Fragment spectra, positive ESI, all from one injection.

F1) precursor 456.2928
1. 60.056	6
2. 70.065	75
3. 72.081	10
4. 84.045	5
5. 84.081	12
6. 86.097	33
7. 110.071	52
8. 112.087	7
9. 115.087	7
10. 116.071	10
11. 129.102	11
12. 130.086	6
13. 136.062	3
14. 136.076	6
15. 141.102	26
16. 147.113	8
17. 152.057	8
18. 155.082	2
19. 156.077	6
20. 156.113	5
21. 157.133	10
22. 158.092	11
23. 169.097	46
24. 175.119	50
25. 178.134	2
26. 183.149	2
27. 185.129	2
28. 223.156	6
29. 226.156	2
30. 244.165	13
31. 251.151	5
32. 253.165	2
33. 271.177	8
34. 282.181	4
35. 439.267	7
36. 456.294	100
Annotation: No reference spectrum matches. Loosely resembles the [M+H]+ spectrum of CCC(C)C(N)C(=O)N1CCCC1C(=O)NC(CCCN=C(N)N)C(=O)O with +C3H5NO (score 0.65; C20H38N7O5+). Formula: undetermined. Low-mass fragments fit 169.097 C8H13N2O2+, 158.092 C6H12N3O2+, 156.113 C7H14N3O+, 156.077 C6H10N3O2+, 147.113 C6H15N2O2+, 141.102 C7H13N2O+, 136.076 C8H10NO+, 130.086 C6H12NO2+, 116.071 C5H10NO2+, 115.087 C5H11N2O+, 112.087 C5H10N3+, 110.071 C5H8N3+, 86.097 C5H12N+, 84.081 C5H10N+, 84.045 C4H6NO+, 72.081 C4H10N+, 70.065 C4H8N+. Retention time: 0.4 min.

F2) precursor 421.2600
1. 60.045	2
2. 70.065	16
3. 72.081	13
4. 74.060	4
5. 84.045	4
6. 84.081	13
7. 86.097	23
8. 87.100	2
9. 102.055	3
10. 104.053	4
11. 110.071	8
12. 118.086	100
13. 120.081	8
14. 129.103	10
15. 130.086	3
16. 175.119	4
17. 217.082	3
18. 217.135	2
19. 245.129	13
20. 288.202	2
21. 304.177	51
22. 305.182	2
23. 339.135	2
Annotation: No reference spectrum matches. Formula: undetermined. Low-mass fragments fit 129.103 C6H13N2O+, 120.081 C8H10N+, 118.086 C5H12NO2+, 110.071 C5H8N3+, 86.097 C5H12N+, 84.081 C5H10N+, 72.081 C4H10N+, 70.065 C4H8N+. Retention time: 0.7 min.

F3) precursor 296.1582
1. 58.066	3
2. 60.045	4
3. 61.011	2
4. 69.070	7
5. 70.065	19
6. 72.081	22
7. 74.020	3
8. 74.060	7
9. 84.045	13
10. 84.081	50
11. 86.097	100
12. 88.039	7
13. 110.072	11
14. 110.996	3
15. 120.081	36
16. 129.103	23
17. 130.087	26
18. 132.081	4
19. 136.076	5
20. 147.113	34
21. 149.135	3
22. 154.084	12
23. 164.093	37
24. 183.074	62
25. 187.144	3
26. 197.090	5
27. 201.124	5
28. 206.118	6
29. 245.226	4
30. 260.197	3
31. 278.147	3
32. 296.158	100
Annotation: Ion C12H23N3NaO4+, likely [M+Na]+ of C12H23N3O4; structure open. Another ion of the same compound would help confirm this. Retention time: 0.8 min.
Fragment ions: 60.045 C2H6NO+ | 69.070 C5H9+ | 70.065 C4H8N+ | 72.081 C4H10N+ | 74.060 C3H8NO+ | 84.045 C4H6NO+ | 84.081 C5H10N+ | 86.097 C5H12N+ | 88.039 C3H6NO2+ | 110.072 C5H8N3+ | 120.081 C8H10N+ | 129.103 C6H13N2O+ | 130.087 C6H12NO2+ | 136.076 C8H10NO+ | 147.113 C6H15N2O2+ | 154.084 C6H13NNaO2+ | 183.074 C6H12N2NaO3+ | 197.090 C7H14N2NaO3+ (loss of C5H9NO) | 201.124 C9H17N2O3+ (loss of C3H6NNaO) | 206.118 C12H16NO2+ (loss of H7N2NaO2) | 296.158 precursor

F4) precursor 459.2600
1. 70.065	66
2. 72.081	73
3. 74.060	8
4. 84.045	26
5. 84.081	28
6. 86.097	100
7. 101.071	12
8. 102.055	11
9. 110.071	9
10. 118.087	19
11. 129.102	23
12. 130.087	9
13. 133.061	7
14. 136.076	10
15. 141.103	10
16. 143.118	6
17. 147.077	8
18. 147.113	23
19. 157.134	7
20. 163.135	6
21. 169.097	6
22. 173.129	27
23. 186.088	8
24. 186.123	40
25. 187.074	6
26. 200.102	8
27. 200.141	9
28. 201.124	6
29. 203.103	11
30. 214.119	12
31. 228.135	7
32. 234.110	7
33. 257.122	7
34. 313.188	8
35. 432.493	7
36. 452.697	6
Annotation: Ion formula probably C24H35N4O5+. This spectrum alone may not be enough to confirm it. Retention time: 0.8 min.
Fragment ions: 70.065 C4H8N+ | 72.081 C4H10N+ | 74.060 C3H8NO+ | 84.045 C4H6NO+ | 84.081 C5H10N+ | 86.097 C5H12N+ | 101.071 C4H9N2O+ | 102.055 C4H8NO2+ | 110.071 C5H8N3+ | 118.087 C5H12NO2+ | 129.102 C6H13N2O+ | 130.087 C6H12NO2+ | 133.061 C4H9N2O3+ | 136.076 C8H10NO+ | 141.103 C7H13N2O+ | 143.118 C7H15N2O+ | 147.077 C5H11N2O3+ | 147.113 C6H15N2O2+ | 157.134 C8H17N2O+ | 169.097 C8H13N2O2+ | 173.129 C8H17N2O2+ | 186.088 C7H12N3O3+ | 186.123 C8H16N3O2+ | 200.102 C8H14N3O3+ | 201.124 C9H17N2O3+ | 203.103 C8H15N2O4+ | 214.119 C9H16N3O3+ | 228.135 C10H18N3O3+ | 313.188 C14H25N4O4+
Candidates for C24H34N4O5 [M+H]+, with the chance of each: CC(C)C(N)C(=O)N1CCCC1C(=O)N1CCCC1C(=O)NC(Cc1ccccc1)C(=O)O (in silico): 0.14 | other: 0.86

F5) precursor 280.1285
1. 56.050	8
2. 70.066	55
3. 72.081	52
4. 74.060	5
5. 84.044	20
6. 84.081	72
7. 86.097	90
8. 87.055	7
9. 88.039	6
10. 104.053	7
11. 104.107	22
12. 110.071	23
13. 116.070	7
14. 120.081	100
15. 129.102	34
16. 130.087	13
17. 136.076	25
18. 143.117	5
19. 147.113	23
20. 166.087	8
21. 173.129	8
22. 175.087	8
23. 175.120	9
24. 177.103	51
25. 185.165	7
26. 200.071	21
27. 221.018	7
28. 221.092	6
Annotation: Tentatively asparaginyl-phenylalanine, NC(=O)CC(N)C(=O)NC(Cc1ccccc1)C(=O)O or a related isomer (C13H17N3O4, [M+H]+). Class: Carboxylic acids and derivatives. Retention time: 0.8 min.
Fragment ions: 56.050 C3H6N+ | 70.066 C4H8N+ | 72.081 C4H10N+ | 74.060 C3H8NO+ | 84.044 C4H6NO+ | 84.081 C5H10N+ | 86.097 C5H12N+ | 87.055 C3H7N2O+ | 88.039 C3H6NO2+ | 104.107 C5H14NO+ | 110.071 C5H8N3+ | 116.070 C5H10NO2+ | 120.081 C8H10N+ | 129.102 C6H13N2O+ | 130.087 C6H12NO2+ | 136.076 C8H10NO+ | 143.117 C7H15N2O+ | 166.087 C9H12NO2+ | 175.087 C10H11N2O+ | 177.103 C10H13N2O+ | 200.071 C12H10NO2+ (loss of CH8N2O2) | 221.092 C11H13N2O3+ (loss of C2H5NO)
Candidates for C13H17N3O4 [M+H]+, with the chance of each: asparaginyl-phenylalanine, NC(=O)CC(N)C(=O)NC(Cc1ccccc1)C(=O)O: 0.69 | other: 0.31

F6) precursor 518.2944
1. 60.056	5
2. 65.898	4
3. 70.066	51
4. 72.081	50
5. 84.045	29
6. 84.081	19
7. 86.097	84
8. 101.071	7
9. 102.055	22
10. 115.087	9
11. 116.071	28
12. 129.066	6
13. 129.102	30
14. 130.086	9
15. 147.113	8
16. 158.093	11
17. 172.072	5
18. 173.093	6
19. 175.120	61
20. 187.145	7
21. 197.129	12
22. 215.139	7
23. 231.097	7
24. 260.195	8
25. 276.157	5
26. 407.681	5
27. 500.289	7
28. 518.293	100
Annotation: Ion C21H40N7O8+, likely [M+H]+ of C21H39N7O8; structure open. Class: Polypeptides. This scan alone may not settle the call. Retention time: 1.0 min.
Fragment ions: 70.066 C4H8N+ | 72.081 C4H10N+ | 84.045 C4H6NO+ | 84.081 C5H10N+ | 86.097 C5H12N+ | 101.071 C4H9N2O+ | 102.055 C4H8NO2+ | 115.087 C5H11N2O+ | 116.071 C5H10NO2+ | 129.066 C5H9N2O2+ | 129.102 C6H13N2O+ | 130.086 C6H12NO2+ | 147.113 C6H15N2O2+ | 158.093 C6H12N3O2+ | 172.072 C6H10N3O3+ | 173.093 C7H13N2O3+ | 175.120 C6H15N4O2+ | 187.145 C9H19N2O2+ | 197.129 C10H17N2O2+ | 215.139 C10H19N2O3+ | 231.097 C9H15N2O5+ | 518.293 precursor
Candidates for C21H39N7O8 [M+H]+, with the chance of each: CC(C)CC(N)C(=O)NC(C(=O)NC(CCC(=O)O)C(=O)NC(CCCNC(=N)N)C(=O)O)C(C)O (in silico): 0.10 | other: 0.90

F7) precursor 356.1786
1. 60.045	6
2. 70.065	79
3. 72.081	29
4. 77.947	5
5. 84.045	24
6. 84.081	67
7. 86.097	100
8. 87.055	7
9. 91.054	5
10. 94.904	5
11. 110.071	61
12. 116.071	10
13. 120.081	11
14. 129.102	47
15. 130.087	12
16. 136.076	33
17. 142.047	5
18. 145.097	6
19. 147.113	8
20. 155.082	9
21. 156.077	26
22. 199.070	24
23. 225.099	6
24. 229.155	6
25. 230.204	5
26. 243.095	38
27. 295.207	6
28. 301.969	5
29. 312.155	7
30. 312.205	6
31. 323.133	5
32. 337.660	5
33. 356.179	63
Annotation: Ion C14H27N3NaO6+, likely [M+Na]+ of C14H27N3O6; structure open. Retention time: 1.0 min.
Fragment ions: 60.045 C2H6NO+ | 70.065 C4H8N+ | 72.081 C4H10N+ | 84.045 C4H6NO+ | 84.081 C5H10N+ | 86.097 C5H12N+ | 87.055 C3H7N2O+ | 91.054 C7H7+ | 110.071 C5H8N3+ | 116.071 C5H10NO2+ | 120.081 C8H10N+ | 129.102 C6H13N2O+ | 130.087 C6H12NO2+ | 136.076 C8H10NO+ | 145.097 C6H13N2O2+ | 147.113 C6H15N2O2+ | 155.082 C7H11N2O2+ | 156.077 C6H10N3O2+ | 199.070 C6H12N2NaO4+ | 229.155 C11H21N2O3+ | 243.095 C8H16N2NaO5+ | 356.179 precursor

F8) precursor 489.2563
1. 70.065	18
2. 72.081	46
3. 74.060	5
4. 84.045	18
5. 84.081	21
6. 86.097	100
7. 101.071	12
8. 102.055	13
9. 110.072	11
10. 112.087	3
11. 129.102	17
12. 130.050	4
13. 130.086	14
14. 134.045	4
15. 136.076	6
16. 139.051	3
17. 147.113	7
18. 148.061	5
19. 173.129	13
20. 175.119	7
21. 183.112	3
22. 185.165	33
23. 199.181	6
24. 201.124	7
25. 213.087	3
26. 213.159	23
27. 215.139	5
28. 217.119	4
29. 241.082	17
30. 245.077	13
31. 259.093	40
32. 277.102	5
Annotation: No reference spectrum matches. Formula: undetermined. Low-mass fragments fit 173.129 C8H17N2O2+, 147.113 C6H15N2O2+, 130.086 C6H12NO2+, 129.102 C6H13N2O+, 102.055 C4H8NO2+, 101.071 C4H9N2O+, 86.097 C5H12N+, 84.081 C5H10N+, 84.045 C4H6NO+, 72.081 C4H10N+, 70.065 C4H8N+. Retention time: 1.0 min.

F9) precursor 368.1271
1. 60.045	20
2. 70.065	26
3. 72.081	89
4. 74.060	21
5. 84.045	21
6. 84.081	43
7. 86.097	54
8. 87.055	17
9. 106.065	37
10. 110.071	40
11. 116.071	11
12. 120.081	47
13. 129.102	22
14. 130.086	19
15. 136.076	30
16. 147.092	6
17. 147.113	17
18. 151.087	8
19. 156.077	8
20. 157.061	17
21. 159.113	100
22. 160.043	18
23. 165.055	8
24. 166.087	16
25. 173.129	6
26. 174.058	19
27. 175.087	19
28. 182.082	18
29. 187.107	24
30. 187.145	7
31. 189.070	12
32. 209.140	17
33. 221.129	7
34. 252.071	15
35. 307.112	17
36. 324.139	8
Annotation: Ion C16H22N3O5S+, likely [M+H]+ of C16H21N3O5S; structure open. This scan alone may not settle the call. Retention time: 1.0 min.
Fragment ions: 60.045 C2H6NO+ | 70.065 C4H8N+ | 72.081 C4H10N+ | 74.060 C3H8NO+ | 84.045 C4H6NO+ | 84.081 C5H10N+ | 86.097 C5H12N+ | 87.055 C3H7N2O+ | 106.065 C7H8N+ | 110.071 C5H8N3+ | 116.071 C5H10NO2+ | 120.081 C8H10N+ | 129.102 C6H13N2O+ | 130.086 C6H12NO2+ | 136.076 C8H10NO+ | 147.092 C9H11N2+ | 147.113 C6H15N2O2+ | 151.087 C8H11N2O+ | 156.077 C6H10N3O2+ | 157.061 C6H9N2O3+ | 159.113 C7H15N2O2+ | 160.043 C6H10NO2S+ | 165.055 C9H9O3+ | 166.087 C9H12NO2+ | 173.129 C8H17N2O2+ | 174.058 C7H12NO2S+ | 175.087 C10H11N2O+ | 182.082 C9H12NO3+ | 187.107 C8H15N2O3+ | 221.129 C12H17N2O2+ | 252.071 C15H12N2S+• | 307.112 C15H19N2O3S+ (loss of CH3NO2) | 324.139 C15H22N3O3S+ (loss of CO2)
Candidates for C16H21N3O5S [M+H]+, with the chance of each: CC1(C)SC(C(NC(=O)C(N)c2ccccc2)C(=O)O)NC1C(=O)O: 0.39 | other: 0.61

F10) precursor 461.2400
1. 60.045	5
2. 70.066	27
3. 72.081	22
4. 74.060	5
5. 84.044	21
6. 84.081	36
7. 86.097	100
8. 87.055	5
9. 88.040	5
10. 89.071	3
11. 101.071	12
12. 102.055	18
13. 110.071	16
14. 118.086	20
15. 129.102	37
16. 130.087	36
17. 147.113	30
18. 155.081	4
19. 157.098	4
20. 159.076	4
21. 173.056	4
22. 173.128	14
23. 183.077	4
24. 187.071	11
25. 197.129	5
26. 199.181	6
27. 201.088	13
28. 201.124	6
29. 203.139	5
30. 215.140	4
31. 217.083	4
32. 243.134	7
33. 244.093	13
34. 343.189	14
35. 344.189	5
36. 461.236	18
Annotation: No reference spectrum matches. Ranked ion formulas (unconfirmed): C23H33N4O6+ (100% of fragment height). Low-mass fragments fit 147.113 C6H15N2O2+, 130.087 C6H12NO2+, 129.102 C6H13N2O+, 118.086 C5H12NO2+, 110.071 C5H8N3+, 102.055 C4H8NO2+, 101.071 C4H9N2O+, 88.040 C3H6NO2+, 87.055 C3H7N2O+, 86.097 C5H12N+, 84.081 C5H10N+, 84.044 C4H6NO+, 72.081 C4H10N+, 70.066 C4H8N+. Retention time: 1.0 min.

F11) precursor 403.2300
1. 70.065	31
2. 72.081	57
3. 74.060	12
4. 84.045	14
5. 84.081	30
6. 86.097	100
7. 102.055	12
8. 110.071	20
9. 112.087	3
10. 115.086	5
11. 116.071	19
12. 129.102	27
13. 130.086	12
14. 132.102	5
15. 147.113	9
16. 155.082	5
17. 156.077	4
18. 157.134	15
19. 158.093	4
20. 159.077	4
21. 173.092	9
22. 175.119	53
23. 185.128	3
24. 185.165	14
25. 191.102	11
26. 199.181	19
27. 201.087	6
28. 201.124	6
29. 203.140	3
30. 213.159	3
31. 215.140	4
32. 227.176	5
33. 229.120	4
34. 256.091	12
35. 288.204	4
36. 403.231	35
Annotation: Ion C16H31N6O6+, likely [M+H]+ of C16H30N6O6; structure open. Class: Polypeptides. Retention time: 1.1 min.
Fragment ions: 70.065 C4H8N+ | 72.081 C4H10N+ | 74.060 C3H8NO+ | 84.045 C4H6NO+ | 84.081 C5H10N+ | 86.097 C5H12N+ | 102.055 C4H8NO2+ | 110.071 C5H8N3+ | 115.086 C5H11N2O+ | 116.071 C5H10NO2+ | 129.102 C6H13N2O+ | 130.086 C6H12NO2+ | 132.102 C6H14NO2+ | 147.113 C6H15N2O2+ | 155.082 C7H11N2O2+ | 157.134 C8H17N2O+ | 158.093 C6H12N3O2+ | 173.092 C7H13N2O3+ | 175.119 C6H15N4O2+ | 185.165 C10H21N2O+ | 191.102 C7H15N2O4+ | 199.181 C11H23N2O+ | 201.087 C8H13N2O4+ | 201.124 C9H17N2O3+ | 215.140 C10H19N2O3+ | 227.176 C12H23N2O2+ | 256.091 C8H12N6O4+• | 403.231 precursor
Candidates for C16H30N6O6 [M+H]+, with the chance of each: aspartylleucylarginine, CC(C)CC(NC(=O)C(N)CC(=O)O)C(=O)NC(CCCN=C(N)N)C(=O)O: 0.30 | Asp-Ile-Arg, CCC(C)C(NC(=O)C(N)CC(=O)O)C(=O)NC(CCCN=C(N)N)C(=O)O: 0.25 | other: 0.45

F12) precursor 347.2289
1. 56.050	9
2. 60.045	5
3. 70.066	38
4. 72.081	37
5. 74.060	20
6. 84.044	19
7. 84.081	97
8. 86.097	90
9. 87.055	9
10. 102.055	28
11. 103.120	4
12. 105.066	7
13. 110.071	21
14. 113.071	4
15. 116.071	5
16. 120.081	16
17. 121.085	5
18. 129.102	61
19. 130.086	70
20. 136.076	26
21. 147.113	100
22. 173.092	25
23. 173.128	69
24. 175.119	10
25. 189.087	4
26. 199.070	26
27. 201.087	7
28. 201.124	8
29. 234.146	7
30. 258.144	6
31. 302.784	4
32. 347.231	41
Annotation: Tentatively isoleucylseryllysine, CCC(C)C(N)C(=O)NC(CO)C(=O)NC(CCCCN)C(=O)O or a related isomer (C15H30N4O5, [M+H]+). Class: Polypeptides. Retention time: 1.1 min.
Fragment ions: 56.050 C3H6N+ | 60.045 C2H6NO+ | 70.066 C4H8N+ | 72.081 C4H10N+ | 74.060 C3H8NO+ | 84.044 C4H6NO+ | 84.081 C5H10N+ | 86.097 C5H12N+ | 87.055 C3H7N2O+ | 102.055 C4H8NO2+ | 105.066 C3H9N2O2+ | 110.071 C5H8N3+ | 116.071 C5H10NO2+ | 120.081 C8H10N+ | 129.102 C6H13N2O+ | 130.086 C6H12NO2+ | 136.076 C8H10NO+ | 147.113 C6H15N2O2+ | 173.092 C7H13N2O3+ | 173.128 C8H17N2O2+ | 175.119 C6H15N4O2+ | 189.087 C7H13N2O4+ | 201.087 C8H13N2O4+ | 201.124 C9H17N2O3+ | 234.146 C9H20N3O4+ | 347.231 precursor
Candidates for C15H30N4O5 [M+H]+, with the chance of each: Leu-Ser-Lys, CC(C)CC(N)C(=O)NC(CO)C(=O)NC(CCCCN)C(=O)O: 0.06 | isoleucylseryllysine, CCC(C)C(N)C(=O)NC(CO)C(=O)NC(CCCCN)C(=O)O: 0.04 | other: 0.90

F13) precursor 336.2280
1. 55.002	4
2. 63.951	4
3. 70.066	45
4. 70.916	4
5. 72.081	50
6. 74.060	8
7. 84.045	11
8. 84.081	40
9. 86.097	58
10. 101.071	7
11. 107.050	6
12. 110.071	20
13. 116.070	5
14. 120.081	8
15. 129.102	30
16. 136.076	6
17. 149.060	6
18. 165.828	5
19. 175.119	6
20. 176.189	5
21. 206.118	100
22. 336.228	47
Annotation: Ion C18H30N3O3+, likely [M+H]+ of C18H29N3O3; structure open. Retention time: 1.2 min.
Fragment ions: 70.066 C4H8N+ | 72.081 C4H10N+ | 74.060 C3H8NO+ | 84.045 C4H6NO+ | 84.081 C5H10N+ | 86.097 C5H12N+ | 101.071 C4H9N2O+ | 107.050 C7H7O+ | 110.071 C5H8N3+ | 116.070 C5H10NO2+ | 120.081 C8H10N+ | 129.102 C6H13N2O+ | 136.076 C8H10NO+ | 149.060 C9H9O2+ | 206.118 C12H16NO2+ | 336.228 precursor
Candidates for C18H29N3O3 [M+H]+, with the chance of each: CC(=O)NCCCCNCCCNC(=O)CCc1ccc(O)cc1 (in silico): 0.15 | CC(=O)NCCCNCCCCNC(=O)CCc1ccc(O)cc1 (in silico): 0.03 | other: 0.82

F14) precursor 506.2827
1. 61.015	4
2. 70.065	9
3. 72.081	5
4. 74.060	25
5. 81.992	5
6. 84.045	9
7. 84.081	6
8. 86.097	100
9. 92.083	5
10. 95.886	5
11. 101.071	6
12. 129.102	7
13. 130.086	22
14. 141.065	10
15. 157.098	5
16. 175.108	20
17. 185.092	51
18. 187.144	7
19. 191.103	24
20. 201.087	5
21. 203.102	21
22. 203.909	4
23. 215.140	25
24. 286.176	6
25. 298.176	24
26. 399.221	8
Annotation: Ion formula probably C21H40N5O9+. Retention time: 1.4 min.
Fragment ions: 70.065 C4H8N+ | 72.081 C4H10N+ | 74.060 C3H8NO+ | 81.992 C3NO2+ | 84.045 C4H6NO+ | 84.081 C5H10N+ | 86.097 C5H12N+ | 101.071 C4H9N2O+ | 129.102 C6H13N2O+ | 130.086 C6H12NO2+ | 141.065 C6H9N2O2+ | 157.098 C7H13N2O2+ | 175.108 C7H15N2O3+ | 185.092 C8H13N2O3+ | 187.144 C9H19N2O2+ | 191.103 C7H15N2O4+ | 201.087 C8H13N2O4+ | 215.140 C10H19N2O3+ | 286.176 C13H24N3O4+ | 298.176 C14H24N3O4+
Candidates for C21H39N5O9 [M+H]+, with the chance of each: CC(C)CC(NC(=O)C(NC(=O)C(N)C(C)O)C(C)O)C(=O)NC(C(=O)NC(C)C(=O)O)C(C)O (in silico): 0.11 | other: 0.89

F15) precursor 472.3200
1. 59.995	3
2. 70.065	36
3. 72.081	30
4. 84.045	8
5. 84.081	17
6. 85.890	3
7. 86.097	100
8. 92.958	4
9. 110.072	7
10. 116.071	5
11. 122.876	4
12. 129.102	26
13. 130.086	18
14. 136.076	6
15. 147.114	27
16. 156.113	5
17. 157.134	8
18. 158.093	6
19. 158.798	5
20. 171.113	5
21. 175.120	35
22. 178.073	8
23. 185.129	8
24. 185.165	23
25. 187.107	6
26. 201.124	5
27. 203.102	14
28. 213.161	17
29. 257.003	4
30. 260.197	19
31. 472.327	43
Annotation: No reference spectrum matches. Formula: undetermined. Low-mass fragments fit 171.113 C8H15N2O2+, 158.093 C6H12N3O2+, 157.134 C8H17N2O+, 136.076 C8H10NO+, 130.086 C6H12NO2+, 129.102 C6H13N2O+, 116.071 C5H10NO2+, 110.072 C5H8N3+, 86.097 C5H12N+, 84.081 C5H10N+, 84.045 C4H6NO+, 72.081 C4H10N+, 70.065 C4H8N+. Retention time: 1.5 min.

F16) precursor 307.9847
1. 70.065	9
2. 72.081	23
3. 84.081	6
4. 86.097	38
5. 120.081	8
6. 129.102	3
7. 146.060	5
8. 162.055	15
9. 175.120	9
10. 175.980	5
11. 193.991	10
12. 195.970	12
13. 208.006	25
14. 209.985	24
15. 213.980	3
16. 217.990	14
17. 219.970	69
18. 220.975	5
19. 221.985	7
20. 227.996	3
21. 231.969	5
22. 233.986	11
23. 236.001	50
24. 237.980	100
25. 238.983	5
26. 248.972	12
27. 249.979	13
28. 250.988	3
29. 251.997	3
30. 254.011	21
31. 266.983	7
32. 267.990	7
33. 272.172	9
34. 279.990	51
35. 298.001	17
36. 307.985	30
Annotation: Reads as iron adduct ion (FeC11H10NO6+). Retention time: 1.5 min.

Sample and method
Organism: Mus musculus
Instrument: Q Exactive
Extract: methanol-water (1:1)
Material: caecum
Method: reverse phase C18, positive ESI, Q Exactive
Data set: ABX 3D Mouse Plates 1-16
Tags: 3DMouse
